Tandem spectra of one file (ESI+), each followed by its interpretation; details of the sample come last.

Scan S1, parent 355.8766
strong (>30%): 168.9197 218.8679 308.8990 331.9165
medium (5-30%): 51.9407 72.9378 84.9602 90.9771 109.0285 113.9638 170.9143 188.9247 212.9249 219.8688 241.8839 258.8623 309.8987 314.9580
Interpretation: Likely inorganic or metal-containing ion. tR 351 s.

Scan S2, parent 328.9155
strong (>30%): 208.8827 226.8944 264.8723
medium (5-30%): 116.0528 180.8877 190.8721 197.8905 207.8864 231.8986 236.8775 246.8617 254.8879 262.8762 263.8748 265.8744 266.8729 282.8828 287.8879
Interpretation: Likely inorganic or metal-containing ion. tR 356 s.

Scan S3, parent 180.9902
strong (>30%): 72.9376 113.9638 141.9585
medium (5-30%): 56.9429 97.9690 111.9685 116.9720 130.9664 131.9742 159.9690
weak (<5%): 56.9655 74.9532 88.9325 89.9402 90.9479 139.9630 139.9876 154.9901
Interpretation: Likely inorganic or metal-containing ion. tR 359 s.

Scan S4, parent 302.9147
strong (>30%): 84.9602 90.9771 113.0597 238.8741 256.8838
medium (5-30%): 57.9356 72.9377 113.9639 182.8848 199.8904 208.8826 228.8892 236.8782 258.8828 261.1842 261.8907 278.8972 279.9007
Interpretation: Best ion formula, uncertain: C9H7Cl4O3+. Some main peaks are unassigned, so the spectrum may be mixed. tR 354 s.

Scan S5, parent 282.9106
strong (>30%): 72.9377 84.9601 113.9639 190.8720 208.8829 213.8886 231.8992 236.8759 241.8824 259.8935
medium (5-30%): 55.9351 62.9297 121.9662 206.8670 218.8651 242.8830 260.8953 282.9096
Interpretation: Likely inorganic or metal-containing ion. tR 378 s.

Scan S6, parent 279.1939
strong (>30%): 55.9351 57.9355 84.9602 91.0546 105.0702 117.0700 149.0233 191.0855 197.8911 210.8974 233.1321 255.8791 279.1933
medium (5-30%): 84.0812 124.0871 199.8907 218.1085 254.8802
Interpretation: Ion formula C20H24N+; adduct and structure open. The selected precursor is its M+1 isotope peak. tR 392 s.

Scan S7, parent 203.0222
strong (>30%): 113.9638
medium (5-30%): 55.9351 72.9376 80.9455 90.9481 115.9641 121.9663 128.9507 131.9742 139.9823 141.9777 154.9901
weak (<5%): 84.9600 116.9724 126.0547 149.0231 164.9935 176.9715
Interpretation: Likely iron adduct ion: FeC4H11N4O2+. tR 364 s.

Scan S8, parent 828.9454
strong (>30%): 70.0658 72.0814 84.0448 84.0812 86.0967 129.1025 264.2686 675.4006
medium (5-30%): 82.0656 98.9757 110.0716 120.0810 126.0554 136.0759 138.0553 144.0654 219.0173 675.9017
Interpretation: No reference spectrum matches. Formula: undetermined. Low-mass fragments fit 144.0654 C6H10NO3+, 138.0553 C7H8NO2+, 136.0759 C8H10NO+, 129.1025 C6H13N2O+, 126.0554 C6H8NO2+, 120.0810 C8H10N+, 110.0716 C5H8N3+, 86.0967 C5H12N+, 84.0812 C5H10N+, 84.0448 C4H6NO+, 82.0656 C5H8N+, 72.0814 C4H10N+, 70.0658 C4H8N+. Often a marker: 120.0810 (phenylalanine immonium), 110.0716 (histidine immonium), 84.0812 (lysine or pipecolate immonium); isomers are possible. tR 361 s.

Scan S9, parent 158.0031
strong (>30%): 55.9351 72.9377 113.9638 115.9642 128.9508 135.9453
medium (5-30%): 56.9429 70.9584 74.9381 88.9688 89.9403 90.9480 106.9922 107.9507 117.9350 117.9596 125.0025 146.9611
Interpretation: Likely inorganic or metal-containing ion. tR 393 s.

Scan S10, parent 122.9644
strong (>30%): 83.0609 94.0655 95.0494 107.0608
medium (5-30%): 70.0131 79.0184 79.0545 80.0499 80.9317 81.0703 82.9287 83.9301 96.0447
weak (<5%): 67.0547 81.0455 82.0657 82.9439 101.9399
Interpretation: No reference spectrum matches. Formula: undetermined. tR 345 s.

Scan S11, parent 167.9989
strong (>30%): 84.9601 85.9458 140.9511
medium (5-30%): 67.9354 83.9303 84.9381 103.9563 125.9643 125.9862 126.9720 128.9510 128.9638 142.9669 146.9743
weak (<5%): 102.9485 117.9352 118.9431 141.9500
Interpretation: Likely inorganic or metal-containing ion. tR 348 s.

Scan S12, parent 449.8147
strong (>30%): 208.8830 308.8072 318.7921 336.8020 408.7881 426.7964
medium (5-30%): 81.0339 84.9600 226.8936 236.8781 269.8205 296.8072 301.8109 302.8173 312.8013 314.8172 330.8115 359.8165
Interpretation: Likely inorganic or metal-containing ion. tR 384 s.

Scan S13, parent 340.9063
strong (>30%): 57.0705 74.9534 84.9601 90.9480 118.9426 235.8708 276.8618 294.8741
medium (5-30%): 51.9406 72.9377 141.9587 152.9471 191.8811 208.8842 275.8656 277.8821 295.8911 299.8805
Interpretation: Likely inorganic or metal-containing ion. tR 361 s.

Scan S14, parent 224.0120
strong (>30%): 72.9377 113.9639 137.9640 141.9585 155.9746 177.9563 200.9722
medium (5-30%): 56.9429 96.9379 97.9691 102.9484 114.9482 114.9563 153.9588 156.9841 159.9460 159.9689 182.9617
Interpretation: Likely inorganic or metal-containing ion. tR 359 s.

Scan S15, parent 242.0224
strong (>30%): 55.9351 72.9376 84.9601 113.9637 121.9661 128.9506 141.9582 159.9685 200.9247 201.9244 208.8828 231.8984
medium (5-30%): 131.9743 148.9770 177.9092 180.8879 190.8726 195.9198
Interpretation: Likely inorganic or metal-containing ion. tR 375 s.

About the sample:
Acquired on: Q Exactive Plus
Study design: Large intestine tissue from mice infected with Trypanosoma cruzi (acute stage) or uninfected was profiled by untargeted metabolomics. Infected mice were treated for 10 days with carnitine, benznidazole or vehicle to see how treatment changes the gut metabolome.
This injection: run type: standard; method: C8 reverse phase, positive mode ddMS2, Q Exactive Plus
Data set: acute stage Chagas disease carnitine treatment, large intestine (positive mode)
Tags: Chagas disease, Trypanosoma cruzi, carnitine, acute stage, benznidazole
